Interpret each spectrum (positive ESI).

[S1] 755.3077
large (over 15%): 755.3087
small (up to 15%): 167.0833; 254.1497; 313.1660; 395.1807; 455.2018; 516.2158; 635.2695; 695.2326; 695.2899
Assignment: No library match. No formula scored well. Losses from the precursor: C2H4O2 to 695.2899. Observed at 5.0 min.

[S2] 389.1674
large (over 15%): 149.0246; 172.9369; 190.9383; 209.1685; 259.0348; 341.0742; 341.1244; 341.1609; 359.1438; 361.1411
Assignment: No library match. No formula scored well. Observed at 5.2 min.

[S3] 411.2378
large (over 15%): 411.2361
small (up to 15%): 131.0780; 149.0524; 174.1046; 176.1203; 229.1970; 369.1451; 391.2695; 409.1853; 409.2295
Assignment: Best ion formula, uncertain: C20H36NaO7+. Another ion of the same compound would help confirm this. Observed at 5.5 min.

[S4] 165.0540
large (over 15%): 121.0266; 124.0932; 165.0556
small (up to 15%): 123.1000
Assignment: Best ion formula, uncertain: C9H9O3+. Observed at 5.6 min.

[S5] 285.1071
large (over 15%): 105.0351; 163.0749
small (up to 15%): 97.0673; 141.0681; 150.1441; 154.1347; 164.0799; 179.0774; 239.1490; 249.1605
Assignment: Tentatively CC(COC(=O)c1ccccc1)OC(=O)c1ccccc1 (C17H16O4, [M+H]+). Observed at 5.8 min.
Peak formulas, by exact mass: 163.0749: C10H11O2+; 141.0681: C11H9+; 105.0351: C7H5O+
Chance of each structure for C17H16O4 [M+H]+: CC(COC(=O)c1ccccc1)OC(=O)c1ccccc1, p=62%; 3-benzoyloxypropyl benzoate, O=C(OCCCOC(=O)c1ccccc1)c1ccccc1, p=14%; other, p=24%

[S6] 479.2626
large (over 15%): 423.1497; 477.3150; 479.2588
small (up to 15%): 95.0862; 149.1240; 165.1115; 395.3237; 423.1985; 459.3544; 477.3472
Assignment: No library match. No formula scored well. Losses from the precursor: C4H8 to 423.1985. Small ions: 95.0862 C7H11+. Observed at 7.5 min.

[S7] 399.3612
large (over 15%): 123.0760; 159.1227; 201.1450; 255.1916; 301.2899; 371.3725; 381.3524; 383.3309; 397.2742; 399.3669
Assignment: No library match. No formula scored well. Losses from the precursor: H2O to 381.3524. Observed at 7.6 min.

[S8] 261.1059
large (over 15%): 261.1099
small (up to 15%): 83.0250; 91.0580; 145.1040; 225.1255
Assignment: Best ion formula, uncertain: C13H18NaO4+. Another ion of the same compound would help confirm this. Observed at 8.6 min.

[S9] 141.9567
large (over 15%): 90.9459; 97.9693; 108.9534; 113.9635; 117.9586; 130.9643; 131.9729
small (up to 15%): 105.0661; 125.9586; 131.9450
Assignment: Likely inorganic or metal-containing ion. This scan alone may not settle the call. Observed at 10.0 min.

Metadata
Source given for the study: environmental samples
Acquired on: maXis
Method: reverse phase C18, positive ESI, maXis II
Treatment: cadaver decomposition
Setting: temperate forest facility
Material: soil swab near human cadaver
Dataset: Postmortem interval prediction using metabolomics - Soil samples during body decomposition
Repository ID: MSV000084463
